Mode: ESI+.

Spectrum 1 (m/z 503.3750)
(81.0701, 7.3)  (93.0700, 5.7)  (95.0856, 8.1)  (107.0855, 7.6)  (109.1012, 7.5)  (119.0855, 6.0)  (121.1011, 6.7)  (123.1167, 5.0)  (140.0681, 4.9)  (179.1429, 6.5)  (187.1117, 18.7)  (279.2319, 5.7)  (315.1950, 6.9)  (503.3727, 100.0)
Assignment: Tentative composition C31H51O5+. This scan alone may not settle the call. Confidence 0.89. Retention time: 291 s.
Peak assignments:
- m/z 81.0701 C6H9+
- m/z 93.0700 C7H9+
- m/z 95.0856 C7H11+
- m/z 107.0855 C8H11+
- m/z 109.1012 C8H13+
- m/z 119.0855 C9H11+
- m/z 123.1167 C9H15+
- m/z 179.1429 C12H19O+
- m/z 187.1117 C13H15O+
- m/z 279.2319 C18H31O2+
- m/z 315.1950 C20H27O3+
- m/z 503.3727 precursor

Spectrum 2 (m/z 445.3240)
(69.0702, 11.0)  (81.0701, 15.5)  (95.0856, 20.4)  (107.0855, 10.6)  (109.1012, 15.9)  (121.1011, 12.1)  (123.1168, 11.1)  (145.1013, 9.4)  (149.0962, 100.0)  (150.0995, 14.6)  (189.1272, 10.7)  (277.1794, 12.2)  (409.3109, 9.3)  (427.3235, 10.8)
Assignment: By mass alone: 149.0962 C10H13O+, 145.1013 C11H13+, 123.1168 C9H15+, 109.1012 C8H13+, 107.0855 C8H11+, 95.0856 C7H11+, 81.0701 C6H9+, 69.0702 C5H9+. Retention time: 295 s.

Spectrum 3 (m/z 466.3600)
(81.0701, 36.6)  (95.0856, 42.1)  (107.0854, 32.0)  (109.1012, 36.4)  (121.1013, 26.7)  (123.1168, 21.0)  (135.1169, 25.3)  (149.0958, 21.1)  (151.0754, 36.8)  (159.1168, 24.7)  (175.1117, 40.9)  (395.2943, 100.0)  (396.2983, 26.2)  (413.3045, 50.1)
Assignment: By mass alone: 159.1168 C12H15+, 135.1169 C10H15+, 123.1168 C9H15+, 109.1012 C8H13+, 107.0854 C8H11+, 95.0856 C7H11+, 81.0701 C6H9+. Retention time: 294 s.

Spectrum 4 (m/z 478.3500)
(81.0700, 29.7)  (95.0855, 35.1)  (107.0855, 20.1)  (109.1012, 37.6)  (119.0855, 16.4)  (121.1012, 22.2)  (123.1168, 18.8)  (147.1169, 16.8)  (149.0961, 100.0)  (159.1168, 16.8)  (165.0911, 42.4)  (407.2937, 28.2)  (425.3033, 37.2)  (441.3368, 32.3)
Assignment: Ion C28H48NO5+, likely [M+NH4]+ of C28H44O5; structure open. Confidence 0.73. Retention time: 294 s.
Peak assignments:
- m/z 81.0700 C6H9+
- m/z 95.0855 C7H11+
- m/z 107.0855 C8H11+
- m/z 109.1012 C8H13+
- m/z 119.0855 C9H11+
- m/z 123.1168 C9H15+
- m/z 147.1169 C11H15+
- m/z 149.0961 C10H13O+
- m/z 159.1168 C12H15+
- m/z 165.0911 C10H13O2+
- m/z 407.2937 C28H39O2+ (H9NO3 lost)
- m/z 425.3033 C28H41O3+ (2 H2O + NH3 lost)

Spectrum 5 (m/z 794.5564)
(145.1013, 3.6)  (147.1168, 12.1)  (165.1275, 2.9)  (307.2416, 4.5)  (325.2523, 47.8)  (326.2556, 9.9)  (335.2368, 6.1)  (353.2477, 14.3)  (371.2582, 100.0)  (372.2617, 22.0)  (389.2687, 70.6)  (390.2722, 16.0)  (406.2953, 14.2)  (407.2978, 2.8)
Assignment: Tentatively 3,12-Diketocholanic acid, CC(CCC(=O)O)C1CCC2C3CCC4CC(=O)CCC4(C)C3CC(=O)C12C (C24H36O4, [2M+NH4]+). Another ion of the same compound would help confirm this. Confidence 0.54. Retention time: 288 s.
Peak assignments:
- m/z 147.1168 C11H15+
- m/z 307.2416 C23H31+
- m/z 325.2523 C23H33O+
- m/z 335.2368 C24H31O+
- m/z 353.2477 C24H33O2+
- m/z 371.2582 C24H35O3+
- m/z 389.2687 C24H37O4+
- m/z 406.2953 C24H40NO4+

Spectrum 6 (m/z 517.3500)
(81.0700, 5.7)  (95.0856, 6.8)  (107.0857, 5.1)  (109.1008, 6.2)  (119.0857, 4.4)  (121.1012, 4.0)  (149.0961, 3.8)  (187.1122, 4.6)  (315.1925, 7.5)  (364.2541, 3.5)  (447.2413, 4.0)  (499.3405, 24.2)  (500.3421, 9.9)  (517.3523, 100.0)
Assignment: Tentative composition C29H50NaO6+. Confidence 0.59. Retention time: 290 s.
Peak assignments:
- m/z 81.0700 C6H9+
- m/z 95.0856 C7H11+
- m/z 107.0857 C8H11+
- m/z 109.1008 C8H13+
- m/z 119.0857 C9H11+
- m/z 149.0961 C10H13O+
- m/z 187.1122 C13H15O+
- m/z 315.1925 C18H28NaO3+
- m/z 499.3405 C29H48NaO5+ (H2O lost)
- m/z 517.3523 precursor

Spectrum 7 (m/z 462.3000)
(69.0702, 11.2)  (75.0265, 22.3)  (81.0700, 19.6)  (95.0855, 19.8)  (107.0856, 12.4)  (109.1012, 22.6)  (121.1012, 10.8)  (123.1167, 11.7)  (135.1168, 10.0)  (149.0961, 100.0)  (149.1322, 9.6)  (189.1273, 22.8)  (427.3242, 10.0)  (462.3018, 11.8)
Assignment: Ranked ion formulas (unconfirmed): C30H40NO3+ 0.63. If right, neutral C30H39NO3, [M+H]+. Under C30H40NO3+: fragment formulas: 189.1273 C13H17O+, 149.1322 C11H17+, 149.0961 C10H13O+, 135.1168 C10H15+, 123.1167 C9H15+, 109.1012 C8H13+, 107.0856 C8H11+, 95.0855 C7H11+, 81.0700 C6H9+, 69.0702 C5H9+. Retention time: 294 s.

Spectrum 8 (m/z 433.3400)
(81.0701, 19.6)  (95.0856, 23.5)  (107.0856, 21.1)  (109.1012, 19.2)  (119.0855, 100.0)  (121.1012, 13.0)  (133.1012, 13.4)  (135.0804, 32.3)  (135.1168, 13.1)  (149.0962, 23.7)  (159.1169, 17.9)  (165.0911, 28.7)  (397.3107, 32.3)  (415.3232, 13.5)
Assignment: By mass alone: 159.1169 C12H15+, 149.0962 C10H13O+, 135.1168 C10H15+, 133.1012 C10H13+, 119.0855 C9H11+, 109.1012 C8H13+, 107.0856 C8H11+, 95.0856 C7H11+, 81.0701 C6H9+. Retention time: 293 s.

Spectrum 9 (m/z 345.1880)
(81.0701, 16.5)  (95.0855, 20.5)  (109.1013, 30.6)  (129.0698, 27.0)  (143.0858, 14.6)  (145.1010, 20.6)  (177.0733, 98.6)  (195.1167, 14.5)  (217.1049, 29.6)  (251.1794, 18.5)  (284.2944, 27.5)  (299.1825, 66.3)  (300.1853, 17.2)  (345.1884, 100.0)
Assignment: Ion C21H29O2S+, likely [M+H]+ of C21H28O2S; structure open. Confidence 0.84. Retention time: 293 s.
Peak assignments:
- m/z 81.0701 C6H9+
- m/z 95.0855 C7H11+
- m/z 109.1013 C8H13+
- m/z 129.0698 C10H9+
- m/z 143.0858 C11H11+
- m/z 145.1010 C11H13+
- m/z 177.0733 C11H13S+
- m/z 195.1167 C15H15+
- m/z 217.1049 C14H17S+
- m/z 251.1794 C19H23+ (C2H6O2S lost)
- m/z 299.1825 C20H27S+ (CH2O2 lost)
- m/z 345.1884 precursor

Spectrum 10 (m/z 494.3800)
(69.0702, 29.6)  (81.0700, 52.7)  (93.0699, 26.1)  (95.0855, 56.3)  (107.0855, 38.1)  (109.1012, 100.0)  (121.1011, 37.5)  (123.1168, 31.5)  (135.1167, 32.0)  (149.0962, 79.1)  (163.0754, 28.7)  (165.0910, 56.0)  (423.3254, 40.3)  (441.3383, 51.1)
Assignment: By mass alone: 149.0962 C10H13O+, 135.1167 C10H15+, 123.1168 C9H15+, 109.1012 C8H13+, 107.0855 C8H11+, 95.0855 C7H11+, 93.0699 C7H9+, 81.0700 C6H9+, 69.0702 C5H9+. Retention time: 295 s.

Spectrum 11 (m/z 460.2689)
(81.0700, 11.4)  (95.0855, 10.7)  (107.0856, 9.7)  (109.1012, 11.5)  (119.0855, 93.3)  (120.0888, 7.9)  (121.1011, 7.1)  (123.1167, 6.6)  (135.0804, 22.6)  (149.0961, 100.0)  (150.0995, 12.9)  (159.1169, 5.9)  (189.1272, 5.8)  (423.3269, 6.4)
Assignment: Ion C26H38NO6+, likely [M+NH4]+ of C26H34O6; structure open. Confidence 0.71. Retention time: 291 s.
Peak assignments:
- m/z 81.0700 C6H9+
- m/z 95.0855 C7H11+
- m/z 107.0856 C8H11+
- m/z 109.1012 C8H13+
- m/z 119.0855 C9H11+
- m/z 123.1167 C9H15+
- m/z 135.0804 C9H11O+
- m/z 149.0961 C10H13O+
- m/z 159.1169 C12H15+
- m/z 189.1272 C13H17O+

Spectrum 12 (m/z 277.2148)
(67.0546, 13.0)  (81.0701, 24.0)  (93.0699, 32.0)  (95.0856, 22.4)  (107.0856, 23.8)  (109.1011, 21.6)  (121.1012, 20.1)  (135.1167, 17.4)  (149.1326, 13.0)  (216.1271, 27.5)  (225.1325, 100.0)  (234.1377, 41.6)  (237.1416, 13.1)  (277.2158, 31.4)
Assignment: The ion is C18H29O2+. Confidence 1.00. Retention time: 296 s.
Peak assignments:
- m/z 67.0546 C5H7+
- m/z 81.0701 C6H9+
- m/z 93.0699 C7H9+
- m/z 95.0856 C7H11+
- m/z 107.0856 C8H11+
- m/z 109.1011 C8H13+
- m/z 135.1167 C10H15+
- m/z 149.1326 C11H17+
- m/z 277.2158 precursor

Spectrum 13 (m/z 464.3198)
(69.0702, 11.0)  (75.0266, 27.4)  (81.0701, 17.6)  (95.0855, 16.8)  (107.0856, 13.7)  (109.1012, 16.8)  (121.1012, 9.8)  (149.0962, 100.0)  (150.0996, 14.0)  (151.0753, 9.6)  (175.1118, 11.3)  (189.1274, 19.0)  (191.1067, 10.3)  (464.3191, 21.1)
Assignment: Tentative composition C27H46NO3S+. This scan alone may not settle the call. Confidence 0.69. Retention time: 295 s.
Peak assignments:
- m/z 69.0702 C5H9+
- m/z 75.0266 C3H7S+
- m/z 81.0701 C6H9+
- m/z 95.0855 C7H11+
- m/z 107.0856 C8H11+
- m/z 109.1012 C8H13+
- m/z 149.0962 C10H13O+
- m/z 151.0753 C9H11O2+
- m/z 175.1118 C12H15O+
- m/z 189.1274 C13H17O+
- m/z 191.1067 C12H15O2+
- m/z 464.3191 precursor

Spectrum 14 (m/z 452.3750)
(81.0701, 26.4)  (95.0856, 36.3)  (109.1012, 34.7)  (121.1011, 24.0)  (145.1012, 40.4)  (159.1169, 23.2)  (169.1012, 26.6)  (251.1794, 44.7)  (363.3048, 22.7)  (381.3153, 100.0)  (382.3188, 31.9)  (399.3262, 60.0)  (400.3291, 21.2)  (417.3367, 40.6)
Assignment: Ion C27H50NO4+, likely [M+NH4]+ of C27H46O4; structure open. Confidence 0.95. Retention time: 294 s.
Peak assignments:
- m/z 81.0701 C6H9+
- m/z 95.0856 C7H11+
- m/z 109.1012 C8H13+
- m/z 145.1012 C11H13+
- m/z 159.1169 C12H15+
- m/z 169.1012 C13H13+
- m/z 363.3048 C27H39+ (H11NO4 lost)
- m/z 381.3153 C27H41O+ (H9NO3 lost)
- m/z 399.3262 C27H43O2+ (2 H2O + NH3 lost)
- m/z 417.3367 C27H45O3+ (H2O + NH3 lost)
Ranked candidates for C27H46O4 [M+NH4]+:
- 3alpha,7alpha,12alpha-trihydroxy-5beta-cholestan-26-al, CC(C=O)CCCC(C)C1CCC2C3C(O)CC4CC(O)CCC4(C)C3CC(O)C12C (0.12)
- 5-Cholestene-3beta,7alpha,12alpha,25-tetrol, CC(CCCC(C)(C)O)C1CCC2C3C(O)C=C4CC(O)CCC4(C)C3CC(O)C12C (0.04)
- CC(CCC(O)C(C)(C)O)C1CCC2C3C(O)CC4CC(=O)CCC4(C)C3CCC12C (0.03)
- other (0.81)

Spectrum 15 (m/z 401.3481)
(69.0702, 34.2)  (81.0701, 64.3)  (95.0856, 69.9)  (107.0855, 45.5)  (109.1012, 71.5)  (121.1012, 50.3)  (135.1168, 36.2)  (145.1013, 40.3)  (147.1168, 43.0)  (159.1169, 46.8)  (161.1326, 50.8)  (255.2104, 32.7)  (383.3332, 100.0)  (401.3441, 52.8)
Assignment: By mass alone: 161.1326 C12H17+, 159.1169 C12H15+, 147.1168 C11H15+, 145.1013 C11H13+, 135.1168 C10H15+, 109.1012 C8H13+, 107.0855 C8H11+, 95.0856 C7H11+, 81.0701 C6H9+, 69.0702 C5H9+. Retention time: 293 s.

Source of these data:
Species: Rattus norvegicus
Mass spectrometer: Q Exactive
Study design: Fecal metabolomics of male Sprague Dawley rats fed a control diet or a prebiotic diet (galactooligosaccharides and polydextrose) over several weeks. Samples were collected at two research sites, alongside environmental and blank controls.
Sample: material: feces
Study: ONR RatStudy
Accession: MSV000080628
